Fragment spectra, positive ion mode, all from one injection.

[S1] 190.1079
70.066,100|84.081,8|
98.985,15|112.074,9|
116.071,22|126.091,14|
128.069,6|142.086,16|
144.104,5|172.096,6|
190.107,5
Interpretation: Tentative composition C8H16NO4+. Observed at 17 s.

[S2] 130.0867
70.067,33|71.069,4|
84.046,61|84.082,100 "C5H10N+"|
85.031,8|85.051,10|
85.085,5|130.087,8 "C6H12NO2+ (precursor)"
Interpretation: Tentative composition C6H12NO2+. Possibly formed in the source. Observed at 20 s.

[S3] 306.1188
86.097,6 "C5H12N+"|96.045,5 "C5H6NO+"|
97.029,5 "C5H5O2+"|112.076,7 "C6H10NO+"|
116.071,7 "C5H10NO2+"|128.070,4 "C6H10NO2+"|
128.107,19 "C7H14NO+"|132.102,6 "C6H14NO2+"|
140.070,5 "C7H10NO2+"|142.087,8 "C7H12NO2+"|
144.102,33 "C7H14NO2+"|152.035,7 "C7H6NO3+"|
152.070,5 "C8H10NO2+"|154.087,9 "C8H12NO2+"|
156.102,24 "C8H14NO2+"|164.107,23 "C10H14NO+"|
196.097,16 "C10H14NO3+"|198.114,6 "C10H16NO3+"|
208.098,6 "C11H14NO3+"|210.112,17 "C11H16NO3+"|
214.108,67 "C10H16NO4+"|215.112,6|
226.108,23 "C11H16NO4+"|232.118,7 "C10H18NO5+"|
242.103,19 "C11H16NO5+"|244.118,43 "C11H18NO5+"|
262.130,10 "C11H20NO6+"|270.100,8|
270.134,100|271.138,13|
272.114,18|288.145,42|
289.148,5|290.125,4
Interpretation: Tentative composition C12H20NO8+. Observed at 22 s.

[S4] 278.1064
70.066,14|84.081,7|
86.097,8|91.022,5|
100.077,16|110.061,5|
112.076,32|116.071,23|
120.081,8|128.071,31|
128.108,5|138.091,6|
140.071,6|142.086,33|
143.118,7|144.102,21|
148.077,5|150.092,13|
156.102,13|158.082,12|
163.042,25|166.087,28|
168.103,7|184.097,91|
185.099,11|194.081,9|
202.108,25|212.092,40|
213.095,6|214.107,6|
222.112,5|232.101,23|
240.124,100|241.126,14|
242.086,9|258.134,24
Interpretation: Mass differences fit CH2O2 to 232.101. Low-mass fragments fit 168.103 C9H14NO2+, 158.082 C7H12NO3+, 156.102 C8H14NO2+, 150.092 C9H12NO+, 144.102 C7H14NO2+, 142.086 C7H12NO2+, 140.071 C7H10NO2+, 128.071 C6H10NO2+, 120.081 C8H10N+, 116.071 C5H10NO2+, 112.076 C6H10NO+, 110.061 C6H8NO+, 86.097 C5H12N+, 84.081 C5H10N+. Observed at 26 s.

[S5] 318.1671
70.067,22|72.081,24 "C4H10N+"|
86.097,98 "C5H12N+"|112.087,16 "C5H10N3+"|
115.086,20 "C5H11N2O+"|116.071,39 "C5H10NO2+"|
140.071,32 "C7H10NO2+"|142.087,14 "C7H12NO2+"|
143.118,64 "C7H15N2O+"|144.101,45|
144.123,13|150.056,20 "C8H8NO2+"|
154.086,13 "C8H12NO2+"|157.135,23|
158.092,15 "C6H12N3O2+"|168.066,34 "C8H10NO3+"|
173.128,24 "C8H17N2O2+"|175.119,26|
185.165,35 "C10H21N2O+"|186.077,24 "C8H12NO4+"|
186.122,29|196.062,15|
200.131,15|203.150,57|
212.090,15|214.070,22|
222.118,13|224.092,25 "C11H14NO4+"|
228.097,18|238.107,20|
242.103,15 "C11H16NO5+"|256.083,19|
259.131,15|260.112,50 "C11H18NO6+"|
274.130,20|284.113,100
Interpretation: Tentative composition C13H24N3O6+. The call may need more than this one scan. Observed at 32 s.

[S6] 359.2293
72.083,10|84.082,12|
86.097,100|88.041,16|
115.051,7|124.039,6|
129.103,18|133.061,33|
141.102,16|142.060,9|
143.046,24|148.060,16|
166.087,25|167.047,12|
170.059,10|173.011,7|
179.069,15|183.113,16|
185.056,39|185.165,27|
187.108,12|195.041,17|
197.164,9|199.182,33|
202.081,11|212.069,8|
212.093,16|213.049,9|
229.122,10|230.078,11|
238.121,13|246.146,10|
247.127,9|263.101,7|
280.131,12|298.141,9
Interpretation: Low-mass fragments fit 166.087 C9H12NO2+, 141.102 C7H13N2O+. Observed at 41 s.

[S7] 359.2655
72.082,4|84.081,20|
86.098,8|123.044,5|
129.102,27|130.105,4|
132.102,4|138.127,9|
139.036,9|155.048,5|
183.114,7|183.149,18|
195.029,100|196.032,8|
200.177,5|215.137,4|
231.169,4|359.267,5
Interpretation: Low-mass fragments fit 138.127 C9H16N+, 84.081 C5H10N+. Commonly read as 84.081 (lysine or pipecolate immonium), though other structures fit. Observed at 46 s.

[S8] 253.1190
60.045,4 "C2H6NO+"|103.054,7 "C8H7+"|
105.071,8 "C8H9+"|120.081,100 "C8H10N+"|
144.079,5|166.089,13|
191.070,16 "C11H11O3+"
Interpretation: Tentatively Ser-phe, NC(CO)C(=O)NC(Cc1ccccc1)C(=O)O or a related isomer (C12H16N2O4, [M+H]+). Observed at 51 s.
Candidates for C12H16N2O4 [M+H]+, with the chance of each: 65% Ser-phe, NC(CO)C(=O)NC(Cc1ccccc1)C(=O)O; 35% something else

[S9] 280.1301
91.056,6|103.054,9 "C8H7+"|
120.081,100 "C8H10N+"|131.003,5|
136.064,11 "C7H8N2O+•"|149.022,12|
162.042,6|177.103,11 "C10H13N2O+"
Interpretation: Tentatively Phe-Asn, NC(=O)CC(NC(=O)C(N)Cc1ccccc1)C(=O)O or a related isomer (C13H17N3O4, [M+H]+). Observed at 55 s.
Candidates for C13H17N3O4 [M+H]+, with the chance of each: 65% Phe-Asn, NC(=O)CC(NC(=O)C(N)Cc1ccccc1)C(=O)O; 35% something else

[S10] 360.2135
86.097,100 "C5H12N+"|87.100,6|
148.098,10|173.128,5 "C8H17N2O2+"|
199.180,26 "C11H23N2O+"|200.130,11 "C13H16N2+•"|
200.183,5|227.176,4 "C12H23N2O2+"|
245.115,5|247.127,14
Interpretation: Tentative composition C16H30N3O6+. The call may need more than this one scan. Observed at 64 s.

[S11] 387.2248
70.067,10|72.080,5 "C4H10N+"|
116.068,5|149.014,4|
157.100,14|159.115,5|
167.080,5|173.094,5|
185.094,9|201.124,100 "C9H17N2O3+"|
202.126,8|230.138,16|
288.155,10 "C12H22N3O5+"|355.183,5
Interpretation: Tentative composition C17H31N4O6+. Observed at 79 s.
Candidates for C17H30N4O6 [M+H]+, with the chance of each: 16% Avaroferrin, O=C1CCC(=O)N(O)CCCCCNC(=O)CCC(=O)N(O)CCCCN1; 4% CC(=O)CN1CCN(CC(=O)O)CCN(CC=O)CCN(CC(=O)O)CC1; 4% CC(=O)CN1CCN(CC=O)CCN(CC(=O)O)CCN(CC(=O)O)CC1; 76% something else

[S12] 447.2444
72.082,8 "C4H10N+"|86.098,6|
134.058,5|156.102,6 "C8H14NO2+"|
197.127,4|201.124,100 "C9H17N2O3+"|
202.127,9|219.135,9 "C9H19N2O4+"|
229.118,16 "C10H17N2O4+"|247.111,12
Interpretation: Tentatively Asp-Leu-Leu-Ser, CC(C)CC(NC(=O)C(N)CC(=O)O)C(=O)NC(CC(C)C)C(=O)NC(CO)C(=O)O or a related isomer (C19H34N4O8, [M+H]+). Observed at 102 s.

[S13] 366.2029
86.098,12|120.081,100 "C8H10N+"|
121.085,6|149.013,5|
177.051,7 "C5H9N2O5+"|185.009,7|
203.021,20|221.034,22|
233.165,10 "C14H21N2O+"|277.060,13
Interpretation: Tentative composition C18H28N3O5+. The call may need more than this one scan. Observed at 128 s.
Candidates for C18H27N3O5 [M+H]+, with the chance of each: 20% Leu-Ser-Phe, CC(C)CC(N)C(=O)NC(CO)C(=O)NC(Cc1ccccc1)C(=O)O; 6% Ile-Ser-Phe, CCC(C)C(N)C(=O)NC(CO)C(=O)NC(Cc1ccccc1)C(=O)O; 74% something else

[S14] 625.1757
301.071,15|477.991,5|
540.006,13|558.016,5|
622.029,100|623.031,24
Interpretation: Composition C28H33O16+; not identified further. Much of the strong signal is not assigned to this ion. Observed at 129 s.

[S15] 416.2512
86.097,47 "C5H12N+"|116.071,8 "C5H10NO2+"|
133.062,29|143.119,100 "C7H15N2O+"|
144.123,4|151.039,13 "C8H7O3+"|
171.110,16|207.068,4|
215.138,4 "C10H19N2O3+"|229.118,12 "C10H17N2O4+"|
246.144,20 "C10H20N3O4+"|284.198,4 "C14H26N3O3+"|
303.088,10
Interpretation: C18H34N5O6+; most likely C18H33N5O6 as [M+H]+. No structure assigned. Observed at 161 s.

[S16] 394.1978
86.097,10 "C5H12N+"|119.049,6 "C8H7O+"|
120.081,100 "C8H10N+"|131.001,7|
219.019,6|233.165,14 "C14H21N2O+"|
237.027,5|331.084,33|
332.088,10
Interpretation: C19H28N3O6+; most likely C19H27N3O6 as [M+H]+. No structure assigned. Observed at 166 s.
Candidates for C19H27N3O6 [M+H]+, with the chance of each: 18% Leu-Phe-Asp, CC(C)CC(N)C(=O)NC(Cc1ccccc1)C(=O)NC(CC(=O)O)C(=O)O; 5% Ile-Phe-Asp, CCC(C)C(N)C(=O)NC(Cc1ccccc1)C(=O)NC(CC(=O)O)C(=O)O; 77% something else

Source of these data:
Source given for the study: food metagenome
MS platform: maXis
Material: Old vine zinfandel
Extract: ethanol extraction
Beverage category: zinfindel, white
Method: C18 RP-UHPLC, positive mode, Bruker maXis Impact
Title: GFOP beverage
Tags: food, beverage
